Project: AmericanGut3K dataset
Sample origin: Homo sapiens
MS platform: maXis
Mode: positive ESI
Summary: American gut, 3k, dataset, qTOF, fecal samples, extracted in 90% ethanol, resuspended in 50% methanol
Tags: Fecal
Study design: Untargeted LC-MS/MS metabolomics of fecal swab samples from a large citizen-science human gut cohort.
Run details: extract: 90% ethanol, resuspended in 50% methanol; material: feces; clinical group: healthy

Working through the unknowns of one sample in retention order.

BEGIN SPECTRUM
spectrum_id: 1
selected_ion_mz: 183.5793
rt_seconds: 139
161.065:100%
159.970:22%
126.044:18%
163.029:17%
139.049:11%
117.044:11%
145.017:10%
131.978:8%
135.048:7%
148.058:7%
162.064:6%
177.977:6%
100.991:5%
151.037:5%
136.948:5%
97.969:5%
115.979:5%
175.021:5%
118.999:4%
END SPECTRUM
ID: Formula: undetermined. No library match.

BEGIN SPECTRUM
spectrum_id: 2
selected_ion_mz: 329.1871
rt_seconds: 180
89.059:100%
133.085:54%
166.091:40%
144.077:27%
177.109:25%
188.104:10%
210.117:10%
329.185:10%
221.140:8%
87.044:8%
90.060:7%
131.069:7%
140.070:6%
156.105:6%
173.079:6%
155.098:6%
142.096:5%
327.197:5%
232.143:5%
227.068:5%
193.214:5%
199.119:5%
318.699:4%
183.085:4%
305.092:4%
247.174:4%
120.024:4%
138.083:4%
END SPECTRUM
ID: Tentative composition C19H25N2O3+. A better scan would help confirm this. Estimated probability 0.72.
Assigned peaks: 87.044 = C4H7O2+; 140.070 = C7H10NO2+; 329.185 = C19H25N2O3+ (precursor)

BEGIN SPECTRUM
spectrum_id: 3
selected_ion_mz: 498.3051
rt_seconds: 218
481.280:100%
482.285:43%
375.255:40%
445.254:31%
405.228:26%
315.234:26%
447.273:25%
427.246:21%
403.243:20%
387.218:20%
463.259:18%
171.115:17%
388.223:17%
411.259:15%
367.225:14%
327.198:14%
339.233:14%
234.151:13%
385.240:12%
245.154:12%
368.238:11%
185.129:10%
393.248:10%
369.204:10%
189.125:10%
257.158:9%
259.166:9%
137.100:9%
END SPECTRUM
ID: Tentative composition C26H44NO8+. A better scan would help confirm this. Estimated probability 0.83.
Assigned peaks: 171.115 = C13H15+; 245.154 = C16H21O2+; 339.233 = C23H31O2+; 367.225 = C24H31O3+; 369.204 = C23H29O4+; 375.255 = C23H35O4+; 387.218 = C23H31O5+; 388.223 = C23H32O5+•; 393.248 = C19H37O8+; 405.228 = C23H33O6+ (C3H11NO2 lost); 411.259 = C22H37NO6+•; 427.246 = C26H35O5+ (H9NO3 lost); 481.280 = C26H41O8+ (NH3 lost)

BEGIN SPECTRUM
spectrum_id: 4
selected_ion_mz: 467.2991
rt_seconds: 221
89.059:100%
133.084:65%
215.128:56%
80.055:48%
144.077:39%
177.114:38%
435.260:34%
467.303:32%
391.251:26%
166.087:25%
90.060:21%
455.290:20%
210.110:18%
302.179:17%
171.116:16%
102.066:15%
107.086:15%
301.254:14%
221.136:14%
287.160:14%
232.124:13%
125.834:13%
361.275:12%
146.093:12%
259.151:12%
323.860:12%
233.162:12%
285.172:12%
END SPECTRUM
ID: Tentative composition C26H43O7+. A better scan would help confirm this.

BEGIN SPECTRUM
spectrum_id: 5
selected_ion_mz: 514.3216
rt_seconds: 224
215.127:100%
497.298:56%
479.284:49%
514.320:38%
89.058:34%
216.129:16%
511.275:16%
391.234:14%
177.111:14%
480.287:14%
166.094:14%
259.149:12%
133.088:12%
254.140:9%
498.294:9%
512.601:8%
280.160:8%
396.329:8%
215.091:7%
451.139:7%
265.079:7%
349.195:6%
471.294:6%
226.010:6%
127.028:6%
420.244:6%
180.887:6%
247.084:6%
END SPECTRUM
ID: Ion C23H48NO11+, likely [M+NH4]+ of C23H44O11; structure open. Estimated probability 0.89.
Assigned peaks: 177.111 = C8H17O4+; 215.091 = C10H15O5+; 215.127 = C11H19O4+; 259.149 = C20H19+; 479.284 = C23H43O10+ (H2O + NH3 lost); 497.298 = C23H45O11+ (NH3 lost); 514.320 = C23H48NO11+ (precursor)
Ranked candidates for C23H44O11 [M+NH4]+: O=C(O)CCCCCCCC(=O)OCCOCCOCCOCCOCCOCCOCCO (in silico), p=0.20; not listed, p=0.80

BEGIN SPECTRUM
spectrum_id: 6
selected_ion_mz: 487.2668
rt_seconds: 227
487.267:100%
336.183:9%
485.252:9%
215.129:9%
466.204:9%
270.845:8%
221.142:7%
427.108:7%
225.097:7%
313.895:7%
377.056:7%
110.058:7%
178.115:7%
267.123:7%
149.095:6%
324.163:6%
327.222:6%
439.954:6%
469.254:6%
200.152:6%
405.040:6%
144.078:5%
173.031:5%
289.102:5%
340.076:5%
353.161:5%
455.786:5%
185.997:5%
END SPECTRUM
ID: Tentative composition C26H40NaO7+. Another ion of the same compound would help confirm this.

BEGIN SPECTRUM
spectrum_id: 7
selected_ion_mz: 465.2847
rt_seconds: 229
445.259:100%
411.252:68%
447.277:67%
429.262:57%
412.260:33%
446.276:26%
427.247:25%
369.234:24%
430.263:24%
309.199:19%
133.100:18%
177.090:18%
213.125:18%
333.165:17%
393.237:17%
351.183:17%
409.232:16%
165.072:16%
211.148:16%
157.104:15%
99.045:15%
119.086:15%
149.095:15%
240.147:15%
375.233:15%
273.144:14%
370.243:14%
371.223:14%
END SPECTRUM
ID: Tentative composition C26H41O7+.

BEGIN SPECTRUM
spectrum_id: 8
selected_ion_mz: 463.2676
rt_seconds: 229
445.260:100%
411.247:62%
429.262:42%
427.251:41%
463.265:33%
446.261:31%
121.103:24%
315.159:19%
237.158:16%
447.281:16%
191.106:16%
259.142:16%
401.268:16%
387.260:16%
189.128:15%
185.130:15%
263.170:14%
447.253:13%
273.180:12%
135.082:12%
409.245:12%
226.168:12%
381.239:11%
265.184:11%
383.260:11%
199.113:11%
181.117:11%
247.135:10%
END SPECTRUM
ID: Tentative composition C24H40NaO7+.

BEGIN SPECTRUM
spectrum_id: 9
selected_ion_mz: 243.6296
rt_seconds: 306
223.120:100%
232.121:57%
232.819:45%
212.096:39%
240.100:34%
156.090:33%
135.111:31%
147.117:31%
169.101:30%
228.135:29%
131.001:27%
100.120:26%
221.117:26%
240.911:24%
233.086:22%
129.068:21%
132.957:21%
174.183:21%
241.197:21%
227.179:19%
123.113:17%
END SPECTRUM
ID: Formula: undetermined. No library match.

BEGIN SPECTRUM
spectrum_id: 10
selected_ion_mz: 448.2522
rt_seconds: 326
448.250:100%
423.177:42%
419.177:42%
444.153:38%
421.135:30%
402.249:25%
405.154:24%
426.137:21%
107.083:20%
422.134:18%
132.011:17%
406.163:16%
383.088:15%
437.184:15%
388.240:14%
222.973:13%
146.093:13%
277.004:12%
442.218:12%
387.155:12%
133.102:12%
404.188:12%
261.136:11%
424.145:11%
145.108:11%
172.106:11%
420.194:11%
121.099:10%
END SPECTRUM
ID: Low-mass fragments fit 133.102 C10H13+. Formula: undetermined. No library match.

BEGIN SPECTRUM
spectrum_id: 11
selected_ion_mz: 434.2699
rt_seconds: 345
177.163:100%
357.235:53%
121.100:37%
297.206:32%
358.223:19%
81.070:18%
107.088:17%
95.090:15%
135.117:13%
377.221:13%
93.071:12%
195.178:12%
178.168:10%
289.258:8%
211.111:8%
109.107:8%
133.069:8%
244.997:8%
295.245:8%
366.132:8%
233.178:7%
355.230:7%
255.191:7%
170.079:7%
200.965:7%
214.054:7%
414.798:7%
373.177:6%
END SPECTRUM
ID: Low-mass fragments fit 135.117 C10H15+, 81.070 C6H9+. Formula: undetermined. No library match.

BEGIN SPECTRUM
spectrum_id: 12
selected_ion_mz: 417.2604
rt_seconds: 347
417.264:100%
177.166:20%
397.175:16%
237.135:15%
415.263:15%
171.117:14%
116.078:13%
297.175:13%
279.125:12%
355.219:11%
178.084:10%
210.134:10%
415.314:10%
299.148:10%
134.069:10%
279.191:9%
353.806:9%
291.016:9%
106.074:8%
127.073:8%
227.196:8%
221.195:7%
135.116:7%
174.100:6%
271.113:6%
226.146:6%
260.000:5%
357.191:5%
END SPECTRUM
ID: Tentative composition C25H37O5+. A better scan would help confirm this.

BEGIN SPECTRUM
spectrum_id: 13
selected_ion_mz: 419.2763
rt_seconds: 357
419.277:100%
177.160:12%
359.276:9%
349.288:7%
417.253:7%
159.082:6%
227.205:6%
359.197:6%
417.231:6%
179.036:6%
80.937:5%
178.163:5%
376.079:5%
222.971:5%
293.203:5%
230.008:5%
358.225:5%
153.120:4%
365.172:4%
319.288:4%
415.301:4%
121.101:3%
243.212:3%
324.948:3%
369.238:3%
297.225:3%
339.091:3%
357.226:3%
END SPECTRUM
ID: Tentative composition C25H39O5+. A better scan would help confirm this.

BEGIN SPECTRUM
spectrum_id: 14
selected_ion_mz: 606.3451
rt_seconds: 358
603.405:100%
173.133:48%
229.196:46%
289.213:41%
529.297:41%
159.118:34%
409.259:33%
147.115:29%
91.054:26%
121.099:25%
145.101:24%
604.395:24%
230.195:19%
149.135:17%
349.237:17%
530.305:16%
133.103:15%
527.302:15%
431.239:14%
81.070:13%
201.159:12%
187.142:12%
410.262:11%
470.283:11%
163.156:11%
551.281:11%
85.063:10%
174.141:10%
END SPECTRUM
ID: Tentative composition C29H52NO12+. A better scan would help confirm this.

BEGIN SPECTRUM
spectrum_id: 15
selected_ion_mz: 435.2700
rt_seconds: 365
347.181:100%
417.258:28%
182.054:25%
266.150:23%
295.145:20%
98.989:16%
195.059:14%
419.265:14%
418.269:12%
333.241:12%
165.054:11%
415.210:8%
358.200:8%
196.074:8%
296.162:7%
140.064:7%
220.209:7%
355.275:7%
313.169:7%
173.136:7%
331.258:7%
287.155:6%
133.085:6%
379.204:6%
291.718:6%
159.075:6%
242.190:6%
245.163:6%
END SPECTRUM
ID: Precursor loses H2O to 417.258. Low-mass fragments fit 159.075 C6H11N2O3+. Formula: undetermined. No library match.

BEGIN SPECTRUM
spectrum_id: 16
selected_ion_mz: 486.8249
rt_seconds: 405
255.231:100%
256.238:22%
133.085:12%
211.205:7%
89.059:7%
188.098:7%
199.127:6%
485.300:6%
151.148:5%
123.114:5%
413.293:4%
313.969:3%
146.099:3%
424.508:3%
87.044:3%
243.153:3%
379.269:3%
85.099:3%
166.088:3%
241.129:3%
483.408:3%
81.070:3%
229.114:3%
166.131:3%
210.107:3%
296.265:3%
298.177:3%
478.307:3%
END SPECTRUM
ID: Low-mass fragments fit 151.148 C11H19+, 89.059 C4H9O2+. Formula: undetermined. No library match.

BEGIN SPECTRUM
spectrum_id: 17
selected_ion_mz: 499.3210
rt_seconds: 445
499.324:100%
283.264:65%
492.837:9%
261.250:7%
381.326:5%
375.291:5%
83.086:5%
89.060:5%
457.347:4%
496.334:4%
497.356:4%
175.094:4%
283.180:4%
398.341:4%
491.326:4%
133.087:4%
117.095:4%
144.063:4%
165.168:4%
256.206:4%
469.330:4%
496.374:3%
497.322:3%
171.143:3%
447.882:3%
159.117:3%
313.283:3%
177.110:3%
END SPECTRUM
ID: Low-mass fragments fit 89.060 C4H9O2+, 83.086 C6H11+. Formula: undetermined. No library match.

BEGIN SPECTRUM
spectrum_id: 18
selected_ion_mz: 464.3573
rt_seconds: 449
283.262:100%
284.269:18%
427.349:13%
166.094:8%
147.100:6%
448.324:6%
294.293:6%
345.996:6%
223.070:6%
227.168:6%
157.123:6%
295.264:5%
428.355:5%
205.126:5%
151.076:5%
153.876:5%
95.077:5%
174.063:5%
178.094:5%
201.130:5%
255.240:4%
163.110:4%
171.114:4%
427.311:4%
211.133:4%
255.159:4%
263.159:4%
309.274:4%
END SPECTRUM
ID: Tentative composition C24H50NO7+. Estimated probability 0.58.
Assigned peaks: 157.123 = C9H17O2+; 163.110 = C11H15O+; 283.262 = C18H35O2+; 448.324 = C23H46NO7+ (CH4 lost)

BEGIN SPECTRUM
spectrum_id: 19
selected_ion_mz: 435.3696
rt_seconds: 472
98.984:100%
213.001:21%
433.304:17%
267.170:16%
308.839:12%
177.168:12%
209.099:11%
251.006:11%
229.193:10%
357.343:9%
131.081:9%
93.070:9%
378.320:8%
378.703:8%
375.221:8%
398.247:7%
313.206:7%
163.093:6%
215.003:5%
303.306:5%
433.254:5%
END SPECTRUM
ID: Low-mass fragments fit 131.081 C5H11N2O2+, 93.070 C7H9+. Formula: undetermined. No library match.
